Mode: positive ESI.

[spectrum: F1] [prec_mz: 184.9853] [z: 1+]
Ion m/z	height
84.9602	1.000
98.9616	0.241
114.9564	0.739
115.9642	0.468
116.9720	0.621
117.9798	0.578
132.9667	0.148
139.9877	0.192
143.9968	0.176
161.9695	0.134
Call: Likely inorganic or metal-containing ion. Confidence 0.80. RT 6.2 min.

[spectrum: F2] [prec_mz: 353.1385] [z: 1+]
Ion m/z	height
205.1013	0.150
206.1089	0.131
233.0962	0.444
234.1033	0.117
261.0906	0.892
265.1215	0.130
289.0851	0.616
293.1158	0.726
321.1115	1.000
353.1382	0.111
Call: Main product ions: 261.0906 C18H13O2+, 233.0962 C17H13O+, 205.1013 C16H13+. Composition C21H21O5+; not identified further. RT 5.7 min.

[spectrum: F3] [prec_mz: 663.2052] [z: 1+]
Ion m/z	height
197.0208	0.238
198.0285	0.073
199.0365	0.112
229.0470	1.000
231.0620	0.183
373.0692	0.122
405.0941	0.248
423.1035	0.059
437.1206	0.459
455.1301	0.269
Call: Peaks explained: 437.1206 C22H22NaO8+, 229.0470 C11H10NaO4+. Likely formula C33H36O13 ([M+Na]+, ion C33H36NaO13+). Confidence 0.75. RT 5.6 min.

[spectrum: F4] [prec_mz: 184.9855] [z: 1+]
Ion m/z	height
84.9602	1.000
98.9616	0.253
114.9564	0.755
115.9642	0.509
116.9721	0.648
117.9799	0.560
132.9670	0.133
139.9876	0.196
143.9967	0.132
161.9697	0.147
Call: Likely inorganic or metal-containing ion. Confidence 0.80. RT 6.5 min.

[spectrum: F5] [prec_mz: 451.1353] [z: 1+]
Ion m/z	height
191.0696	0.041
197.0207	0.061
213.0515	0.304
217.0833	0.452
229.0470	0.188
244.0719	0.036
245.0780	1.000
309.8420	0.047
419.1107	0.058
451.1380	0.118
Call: Likely formula C23H24O8 ([M+Na]+, ion C23H24NaO8+). Confidence 0.86. RT 5.8 min.

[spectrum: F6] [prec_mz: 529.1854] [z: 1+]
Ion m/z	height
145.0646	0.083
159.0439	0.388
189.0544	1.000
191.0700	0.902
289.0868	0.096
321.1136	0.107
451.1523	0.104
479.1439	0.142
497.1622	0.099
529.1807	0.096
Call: Likely formula C31H28O8 ([M+H]+, ion C31H29O8+). A better scan would help confirm this. Confidence 0.89. RT 5.6 min.

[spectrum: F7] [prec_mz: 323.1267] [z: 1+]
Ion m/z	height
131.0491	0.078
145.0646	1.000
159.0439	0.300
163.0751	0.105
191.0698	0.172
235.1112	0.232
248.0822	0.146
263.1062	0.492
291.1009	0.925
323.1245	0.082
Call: Assigned ions: 291.1009 C19H15O3+, 263.1062 C18H15O2+, 145.0646 C10H9O+. Best ion formula, uncertain: C20H19O4+. Confidence 0.70. RT 6.0 min.

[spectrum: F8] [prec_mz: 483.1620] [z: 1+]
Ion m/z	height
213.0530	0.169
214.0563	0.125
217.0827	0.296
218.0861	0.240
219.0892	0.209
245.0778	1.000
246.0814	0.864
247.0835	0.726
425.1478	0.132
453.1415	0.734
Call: Best ion formula, uncertain: C24H28NaO9+. A better scan would help confirm this. Some main peaks are unassigned, so the spectrum may be mixed. RT 5.4 min.

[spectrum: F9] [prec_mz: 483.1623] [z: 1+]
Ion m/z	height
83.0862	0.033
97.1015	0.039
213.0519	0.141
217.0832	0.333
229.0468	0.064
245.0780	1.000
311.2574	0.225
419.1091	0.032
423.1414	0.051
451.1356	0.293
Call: Fragments: 451.1356 C23H24NaO8+, 423.1414 C22H24NaO7+, 245.0780 C12H14NaO4+, 229.0468 C11H10NaO4+, 217.0832 C11H14NaO3+, 213.0519 C11H10NaO3+. Best ion formula, uncertain: C24H28NaO9+. Confidence 0.62. RT 5.5 min.
Possible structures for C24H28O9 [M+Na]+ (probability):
  COC(=O)C=CC1=CC2C(=O)C(OC)(OC)C1C(C(=O)OC)C2c1ccc(OC)c(OC)c1: 36%
  none of these: 64%

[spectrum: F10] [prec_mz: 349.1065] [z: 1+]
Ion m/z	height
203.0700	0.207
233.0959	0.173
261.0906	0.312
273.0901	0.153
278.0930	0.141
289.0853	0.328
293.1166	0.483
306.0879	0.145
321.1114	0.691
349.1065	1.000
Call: Likely formula C21H16O5 ([M+H]+, ion C21H17O5+). Confidence 0.91. RT 5.9 min.

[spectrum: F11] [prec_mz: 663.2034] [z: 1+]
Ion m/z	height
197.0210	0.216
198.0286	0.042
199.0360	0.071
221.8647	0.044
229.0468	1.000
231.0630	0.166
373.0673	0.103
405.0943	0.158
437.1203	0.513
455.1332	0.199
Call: Likely formula C33H36O13 ([M+Na]+, ion C33H36NaO13+). Confidence 0.74. RT 5.9 min.

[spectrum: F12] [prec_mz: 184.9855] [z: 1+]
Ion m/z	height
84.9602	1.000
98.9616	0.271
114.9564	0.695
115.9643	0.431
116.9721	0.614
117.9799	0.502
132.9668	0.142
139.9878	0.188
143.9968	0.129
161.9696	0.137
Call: Likely inorganic or metal-containing ion. Confidence 0.80. RT 6.3 min.

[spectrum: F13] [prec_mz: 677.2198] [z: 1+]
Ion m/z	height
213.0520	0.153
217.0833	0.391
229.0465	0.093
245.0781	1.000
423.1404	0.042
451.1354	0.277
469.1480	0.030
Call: Likely formula C34H38O13 ([M+Na]+, ion C34H38NaO13+). A better scan would help confirm this. Confidence 0.81. RT 6.4 min.

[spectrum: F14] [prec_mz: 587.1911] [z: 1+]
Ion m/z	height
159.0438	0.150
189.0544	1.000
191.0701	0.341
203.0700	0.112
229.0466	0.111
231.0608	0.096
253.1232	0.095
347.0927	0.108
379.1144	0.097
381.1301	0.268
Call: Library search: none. No formula scored well. RT 5.4 min.

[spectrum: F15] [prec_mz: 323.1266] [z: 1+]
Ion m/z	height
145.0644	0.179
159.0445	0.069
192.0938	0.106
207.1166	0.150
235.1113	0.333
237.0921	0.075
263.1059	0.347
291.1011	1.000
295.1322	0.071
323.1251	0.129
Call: Best ion formula, uncertain: C20H19O4+. Confidence 0.70. RT 5.6 min.

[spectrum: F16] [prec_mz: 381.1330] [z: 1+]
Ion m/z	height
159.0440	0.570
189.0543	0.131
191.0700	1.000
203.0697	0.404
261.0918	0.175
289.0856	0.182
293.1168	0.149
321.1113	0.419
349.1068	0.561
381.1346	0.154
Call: Peaks explained: 349.1068 C21H17O5+, 289.0856 C19H13O3+, 261.0918 C18H13O2+, 203.0697 C12H11O3+, 191.0700 C11H11O3+, 159.0440 C10H7O2+. Best ion formula, uncertain: C22H21O6+. Confidence 0.73. RT 5.6 min.

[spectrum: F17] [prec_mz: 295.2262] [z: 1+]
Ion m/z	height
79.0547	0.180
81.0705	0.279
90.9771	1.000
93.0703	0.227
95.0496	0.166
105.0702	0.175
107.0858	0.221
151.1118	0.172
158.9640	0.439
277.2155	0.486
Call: Likely formula C18H30O3 ([M+H]+, ion C18H31O3+). Confidence 0.80. RT 6.6 min.

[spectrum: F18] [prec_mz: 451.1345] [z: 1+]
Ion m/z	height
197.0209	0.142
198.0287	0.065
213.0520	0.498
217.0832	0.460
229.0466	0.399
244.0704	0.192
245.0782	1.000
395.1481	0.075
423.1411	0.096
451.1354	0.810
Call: Fragments: 423.1411 C22H24NaO7+, 245.0782 C12H14NaO4+, 229.0466 C11H10NaO4+, 217.0832 C11H14NaO3+, 213.0520 C11H10NaO3+, 197.0209 C10H6NaO3+. Likely formula C23H24O8 ([M+Na]+, ion C23H24NaO8+). Confidence 0.84. RT 5.9 min.

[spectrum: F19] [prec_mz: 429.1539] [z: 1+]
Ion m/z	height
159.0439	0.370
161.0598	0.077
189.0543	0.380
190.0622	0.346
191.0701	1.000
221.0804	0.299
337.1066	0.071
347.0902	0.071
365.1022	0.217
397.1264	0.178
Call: Likely formula C23H24O8 ([M+H]+, ion C23H25O8+). Confidence 0.88. RT 5.6 min.
Possible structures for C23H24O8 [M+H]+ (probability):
  COC(=O)C=Cc1ccc(OCOc2ccc(C=CC(=O)OC)cc2OC)c(OC)c1: 18%
  COC(=O)C=Cc1cc(OC)c2c(c1)C(C(=O)OC)C(c1ccc(OC)c(OC)c1)O2: 7%
  none of these: 75%

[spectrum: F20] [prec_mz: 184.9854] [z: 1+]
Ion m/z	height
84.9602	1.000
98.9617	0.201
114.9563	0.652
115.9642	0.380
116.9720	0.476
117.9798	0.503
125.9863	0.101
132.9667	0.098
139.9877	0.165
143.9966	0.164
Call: Likely inorganic or metal-containing ion. Confidence 0.80. RT 5.8 min.

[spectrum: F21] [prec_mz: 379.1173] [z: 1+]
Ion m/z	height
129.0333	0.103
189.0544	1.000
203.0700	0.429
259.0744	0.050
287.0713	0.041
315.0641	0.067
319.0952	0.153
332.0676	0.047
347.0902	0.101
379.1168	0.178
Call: Fragments: 287.0713 C19H11O3+, 203.0700 C12H11O3+, 189.0544 C11H9O3+, 129.0333 C9H5O+. Likely formula C22H18O6 ([M+H]+, ion C22H19O6+). Confidence 0.82. RT 6.5 min.
Possible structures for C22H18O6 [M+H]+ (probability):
  COC(=O)c1ccc2oc(CCc3cc4cc(C(=O)OC)ccc4o3)cc2c1: 14%
  COC(=O)c1ccc2cc(CCc3cc4ccc(C(=O)OC)cc4o3)oc2c1: 8%
  COC(=O)c1ccc(C=CC(=O)C(=O)C=Cc2ccc(C(=O)OC)cc2)cc1: 4%
  none of these: 74%

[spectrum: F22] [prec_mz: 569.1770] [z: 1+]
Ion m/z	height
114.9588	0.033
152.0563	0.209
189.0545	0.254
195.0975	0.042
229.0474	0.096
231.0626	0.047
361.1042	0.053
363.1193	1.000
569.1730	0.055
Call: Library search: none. Ranked ion formulas (unconfirmed): C29H33N2O6S2+ (84% of fragment height). RT 5.8 min.

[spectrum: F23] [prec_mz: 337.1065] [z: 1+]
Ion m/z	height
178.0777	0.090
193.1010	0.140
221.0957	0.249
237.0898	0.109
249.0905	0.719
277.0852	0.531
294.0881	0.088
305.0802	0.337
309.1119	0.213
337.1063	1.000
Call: Best ion formula, uncertain: C20H17O5+. Confidence 0.66. RT 5.6 min.

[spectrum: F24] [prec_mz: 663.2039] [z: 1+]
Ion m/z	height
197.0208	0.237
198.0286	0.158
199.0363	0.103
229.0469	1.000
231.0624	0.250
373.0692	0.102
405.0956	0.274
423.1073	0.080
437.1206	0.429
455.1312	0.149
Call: Likely formula C33H36O13 ([M+Na]+, ion C33H36NaO13+). Confidence 0.75. RT 5.5 min.

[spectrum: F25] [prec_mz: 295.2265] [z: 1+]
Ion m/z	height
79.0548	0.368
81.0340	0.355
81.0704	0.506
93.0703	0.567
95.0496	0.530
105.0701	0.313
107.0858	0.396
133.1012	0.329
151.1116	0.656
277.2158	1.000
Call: Main product ions: 277.2158 C18H29O2+, 151.1116 C10H15O+, 107.0858 C8H11+, 95.0496 C6H7O+, 93.0703 C7H9+, 81.0704 C6H9+. A weak lead: FA 18:3;O, C18H30O3, [M+H]+. Confidence 0.55. RT 6.5 min.

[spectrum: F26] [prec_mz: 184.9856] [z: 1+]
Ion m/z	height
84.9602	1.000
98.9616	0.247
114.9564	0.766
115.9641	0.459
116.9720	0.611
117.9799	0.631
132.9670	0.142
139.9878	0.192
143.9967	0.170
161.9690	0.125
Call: Likely inorganic or metal-containing ion. Confidence 0.80. RT 6.7 min.

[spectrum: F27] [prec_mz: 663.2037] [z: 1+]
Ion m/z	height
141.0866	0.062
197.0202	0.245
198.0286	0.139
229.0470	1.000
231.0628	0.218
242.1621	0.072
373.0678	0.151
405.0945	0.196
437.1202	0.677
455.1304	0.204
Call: Likely formula C33H36O13 ([M+Na]+, ion C33H36NaO13+). Confidence 0.74. RT 5.7 min.

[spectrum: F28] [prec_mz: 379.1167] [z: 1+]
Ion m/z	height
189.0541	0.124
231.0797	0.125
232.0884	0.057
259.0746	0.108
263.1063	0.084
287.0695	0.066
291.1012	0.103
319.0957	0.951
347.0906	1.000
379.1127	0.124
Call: Composition C22H19O6+; not identified further. RT 5.7 min.

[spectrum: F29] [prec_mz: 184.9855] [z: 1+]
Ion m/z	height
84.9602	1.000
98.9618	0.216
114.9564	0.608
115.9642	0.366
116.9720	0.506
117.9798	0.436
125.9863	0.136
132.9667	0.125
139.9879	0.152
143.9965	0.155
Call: Likely inorganic or metal-containing ion. Confidence 0.80. RT 5.9 min.

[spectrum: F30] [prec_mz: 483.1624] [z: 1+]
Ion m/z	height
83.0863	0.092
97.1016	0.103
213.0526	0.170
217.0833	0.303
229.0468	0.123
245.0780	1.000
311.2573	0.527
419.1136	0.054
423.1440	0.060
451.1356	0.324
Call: Likely formula C24H28O9 ([M+Na]+, ion C24H28NaO9+). Confidence 0.88. RT 5.6 min.

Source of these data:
Species: Stachytarpheta cayennensis
MS platform: Q Exactive
Sample metadata: method: C18 reverse phase, positive mode, Q Exactive; material: plant; extract: methanol-water (4:1); latitude and longitude as deposited: 21.59 N, 157.96 W
Project: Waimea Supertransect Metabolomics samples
